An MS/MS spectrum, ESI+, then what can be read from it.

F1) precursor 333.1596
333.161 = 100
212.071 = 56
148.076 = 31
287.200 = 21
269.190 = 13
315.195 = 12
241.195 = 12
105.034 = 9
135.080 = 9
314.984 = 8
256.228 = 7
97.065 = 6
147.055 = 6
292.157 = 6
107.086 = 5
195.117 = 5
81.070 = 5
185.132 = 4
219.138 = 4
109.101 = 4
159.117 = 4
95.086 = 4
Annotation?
Low-mass fragments fit 159.117 C12H15+, 147.055 C8H7N2O+, 135.080 C9H11O+, 109.101 C8H13+, 107.086 C8H11+, 97.065 C6H9O+, 95.086 C7H11+, 81.070 C6H9+. Retention time: 9.8 min.

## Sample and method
Source given for the study: environmental samples
MS platform: Q Exactive
This injection: setting: dark incubation experiment; material: seawater dissolved organic matter extract; extract: PPL solid-phase extraction, methanol eluate
Study: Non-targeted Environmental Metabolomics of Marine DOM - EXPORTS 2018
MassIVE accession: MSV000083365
